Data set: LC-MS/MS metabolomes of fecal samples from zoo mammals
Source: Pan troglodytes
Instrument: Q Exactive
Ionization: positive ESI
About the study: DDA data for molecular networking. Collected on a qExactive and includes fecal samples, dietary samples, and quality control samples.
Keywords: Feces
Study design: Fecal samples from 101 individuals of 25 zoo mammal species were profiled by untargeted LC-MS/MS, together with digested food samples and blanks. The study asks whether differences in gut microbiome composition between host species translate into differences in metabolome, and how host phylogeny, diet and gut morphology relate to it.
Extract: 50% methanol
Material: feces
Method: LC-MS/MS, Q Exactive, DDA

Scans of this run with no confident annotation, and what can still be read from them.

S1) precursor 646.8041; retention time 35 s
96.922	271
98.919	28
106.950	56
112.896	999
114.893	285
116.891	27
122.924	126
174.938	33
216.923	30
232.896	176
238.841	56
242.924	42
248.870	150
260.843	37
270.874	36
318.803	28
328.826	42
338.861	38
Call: Reads as inorganic or metal-containing ion.

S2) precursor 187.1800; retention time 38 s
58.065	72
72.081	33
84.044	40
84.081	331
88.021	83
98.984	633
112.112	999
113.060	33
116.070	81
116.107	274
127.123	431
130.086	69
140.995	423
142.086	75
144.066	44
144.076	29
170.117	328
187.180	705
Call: C10H23N2O+; most likely C10H22N2O as [M+H]+. No structure assigned.
Peak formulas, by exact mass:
- 187.180 C10H23N2O+ (precursor)
- 127.123 C7H15N2+
- 116.107 C6H14NO+
- 112.112 C7H14N+
- 84.081 C5H10N+
- 58.065 C3H8N+

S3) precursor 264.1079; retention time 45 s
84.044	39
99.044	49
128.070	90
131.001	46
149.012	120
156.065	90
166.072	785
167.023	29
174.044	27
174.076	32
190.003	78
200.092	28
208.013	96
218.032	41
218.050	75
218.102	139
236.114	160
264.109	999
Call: C11H14N5O3+; most likely C11H13N5O3 as [M+H]+. No structure assigned.
Peak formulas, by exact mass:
- 264.109 C11H14N5O3+ (precursor)
- 236.114 C10H14N5O2+
- 174.076 C8H8N5+
- 166.072 C6H8N5O+
- 156.065 C7H10NO3+
- 128.070 C6H10NO2+
- 99.044 C5H7O2+
- 84.044 C4H6NO+

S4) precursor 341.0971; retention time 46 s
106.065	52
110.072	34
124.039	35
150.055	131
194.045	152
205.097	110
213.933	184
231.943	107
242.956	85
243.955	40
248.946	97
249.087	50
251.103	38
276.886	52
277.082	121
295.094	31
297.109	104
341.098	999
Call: C14H17N2O8+; most likely C14H16N2O8 as [M+H]+. No structure assigned. Class: Carboxylic acids and derivatives. A better scan would help confirm this.
Ranked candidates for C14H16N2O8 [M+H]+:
- Glutamic acid-betaxanthin, O=C(O)CCC(NC=CC1=CC(C(=O)O)=NC(C(=O)O)C1)C(=O)O, p=0.40
- something else, p=0.60
Peak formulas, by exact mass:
- 341.098 C14H17N2O8+ (precursor)
- 297.109 C13H17N2O6+
- 277.082 C13H13N2O5+
- 251.103 C12H15N2O4+
- 249.087 C12H13N2O4+
- 205.097 C11H13N2O2+
- 194.045 C9H8NO4+
- 150.055 C8H8NO2+
- 124.039 C6H6NO2+
- 106.065 C7H8N+

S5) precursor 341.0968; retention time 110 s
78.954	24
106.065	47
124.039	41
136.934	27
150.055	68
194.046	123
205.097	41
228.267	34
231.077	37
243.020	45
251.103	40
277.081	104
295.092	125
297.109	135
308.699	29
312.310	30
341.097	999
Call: C14H17N2O8+; most likely C14H16N2O8 as [M+H]+. No structure assigned. Class: Carboxylic acids and derivatives.
Ranked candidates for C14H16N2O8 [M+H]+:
- Glutamic acid-betaxanthin, O=C(O)CCC(NC=CC1=CC(C(=O)O)=NC(C(=O)O)C1)C(=O)O, p=0.29
- something else, p=0.71
Peak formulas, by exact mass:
- 341.097 C14H17N2O8+ (precursor)
- 297.109 C13H17N2O6+
- 295.092 C13H15N2O6+
- 277.081 C13H13N2O5+
- 251.103 C12H15N2O4+
- 205.097 C11H13N2O2+
- 194.046 C9H8NO4+
- 150.055 C8H8NO2+
- 124.039 C6H6NO2+
- 106.065 C7H8N+

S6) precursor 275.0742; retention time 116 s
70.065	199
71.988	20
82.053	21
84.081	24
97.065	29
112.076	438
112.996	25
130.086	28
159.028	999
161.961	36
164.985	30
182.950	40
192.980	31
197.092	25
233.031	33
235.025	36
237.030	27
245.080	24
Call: [M+Na]+ of C10H12N4O4; best candidate, uncertain: Deoxyinosine, O=c1[nH]cnc2c1ncn2C1CC(O)C(CO)O1.
Ranked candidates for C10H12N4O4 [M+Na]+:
- Deoxyinosine, O=c1[nH]cnc2c1ncn2C1CC(O)C(CO)O1, p=0.58
- something else, p=0.42
Peak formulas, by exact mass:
- 159.028 C5H4N4NaO+
- 112.076 C6H10NO+
- 70.065 C4H8N+

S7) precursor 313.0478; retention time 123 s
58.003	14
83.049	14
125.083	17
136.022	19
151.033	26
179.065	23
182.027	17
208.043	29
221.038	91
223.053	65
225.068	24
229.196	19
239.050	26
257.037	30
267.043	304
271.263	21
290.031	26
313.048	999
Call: C12H13N2O6S+; most likely C12H12N2O6S as [M+H]+. No structure assigned.
Ranked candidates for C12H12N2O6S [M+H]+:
- O=C(O)C1=NC(C(=O)O)CC(C=C2NC(C(=O)O)CS2)=C1 (in silico), p=0.13
- something else, p=0.87
Peak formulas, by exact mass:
- 313.048 C12H13N2O6S+ (precursor)
- 267.043 C11H11N2O4S+
- 223.053 C10H11N2O2S+
- 221.038 C10H9N2O2S+
- 208.043 C10H10NO2S+
- 182.027 C8H8NO2S+
- 151.033 C7H7N2S+
- 136.022 C7H6NS+
- 83.049 C5H7O+

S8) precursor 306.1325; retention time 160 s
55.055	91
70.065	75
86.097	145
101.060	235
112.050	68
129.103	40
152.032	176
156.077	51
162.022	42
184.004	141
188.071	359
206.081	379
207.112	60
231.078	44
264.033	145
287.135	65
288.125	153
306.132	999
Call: Best ion formula, uncertain: C16H20NO5+.
Peak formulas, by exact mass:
- 306.132 C16H20NO5+ (precursor)
- 206.081 C11H12NO3+
- 188.071 C11H10NO2+
- 101.060 C5H9O2+
- 86.097 C5H12N+
- 70.065 C4H8N+
- 55.055 C4H7+

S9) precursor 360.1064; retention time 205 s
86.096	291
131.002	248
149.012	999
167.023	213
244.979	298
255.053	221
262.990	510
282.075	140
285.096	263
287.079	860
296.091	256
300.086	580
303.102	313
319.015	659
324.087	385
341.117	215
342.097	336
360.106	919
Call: Best ion formula, uncertain: C18H18NO7+.

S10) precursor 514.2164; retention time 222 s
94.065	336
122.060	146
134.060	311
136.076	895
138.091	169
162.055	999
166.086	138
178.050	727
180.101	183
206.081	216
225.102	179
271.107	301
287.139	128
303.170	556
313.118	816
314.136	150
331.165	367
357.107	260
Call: Low-mass fragments fit 138.091 C8H12NO+, 136.076 C8H10NO+, 122.060 C7H8NO+, 94.065 C6H8N+. Possible markers: 136.076 (tyrosine immonium). Formula candidates: C26H32N3O8+ (score 0.37, explains 100%). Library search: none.

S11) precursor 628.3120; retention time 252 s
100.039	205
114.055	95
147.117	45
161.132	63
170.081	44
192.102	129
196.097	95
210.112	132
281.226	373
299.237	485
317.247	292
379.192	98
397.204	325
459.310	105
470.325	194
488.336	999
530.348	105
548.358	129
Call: Precursor loses SO3 to 548.358. Low-mass fragments fit 161.132 C12H17+, 114.055 C5H8NO2+, 100.039 C4H6NO2+. No formula scored well. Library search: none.

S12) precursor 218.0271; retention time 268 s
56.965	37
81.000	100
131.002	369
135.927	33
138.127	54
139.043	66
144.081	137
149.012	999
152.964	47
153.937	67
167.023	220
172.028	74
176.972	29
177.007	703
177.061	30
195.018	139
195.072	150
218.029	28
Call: No formula scored well. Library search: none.

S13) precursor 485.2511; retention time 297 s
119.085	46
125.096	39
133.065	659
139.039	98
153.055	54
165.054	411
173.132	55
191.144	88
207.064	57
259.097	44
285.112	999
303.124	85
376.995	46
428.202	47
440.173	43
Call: Formula candidates: C28H37O7+ (score 0.89, explains 84%). If C28H37O7+: assigned ions: 303.124 C17H19O5+, 285.112 C17H17O4+, 259.097 C15H15O4+, 191.144 C13H19O+, 173.132 C13H17+, 165.054 C9H9O3+, 153.055 C8H9O3+, 139.039 C7H7O3+, 133.065 C9H9O+, 119.085 C9H11+. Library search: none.

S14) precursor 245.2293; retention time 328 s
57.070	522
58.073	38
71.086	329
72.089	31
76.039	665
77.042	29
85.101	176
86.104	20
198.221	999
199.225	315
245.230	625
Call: Likely 2-(dodecylamino)acetic acid, CCCCCCCCCCCCNCC(=O)O or a close isomer (C14H29NO2, [M+H]+). Class: Carboxylic acids and derivatives. What was isolated is the M+1 isotope of that ion.

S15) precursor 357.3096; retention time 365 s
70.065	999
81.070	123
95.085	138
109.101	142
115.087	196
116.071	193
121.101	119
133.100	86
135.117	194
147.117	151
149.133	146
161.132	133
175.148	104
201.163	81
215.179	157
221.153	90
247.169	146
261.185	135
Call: C20H41N2O3+; most likely C20H40N2O3 as [M+H]+. No structure assigned. Class: Carboxylic acids and derivatives.
Ranked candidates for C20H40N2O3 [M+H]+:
- 2,5-diaminopentanoic acid pentadecanoic acid, CCCCCCCCCCCCCCC(=O)NC(CCCN)C(=O)O, p=0.30
- something else, p=0.70
Peak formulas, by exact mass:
- 175.148 C13H19+
- 161.132 C12H17+
- 149.133 C11H17+
- 147.117 C11H15+
- 135.117 C10H15+
- 121.101 C9H13+
- 116.071 C5H10NO2+
- 115.087 C5H11N2O+
- 109.101 C8H13+
- 95.085 C7H11+
- 81.070 C6H9+
- 70.065 C4H8N+
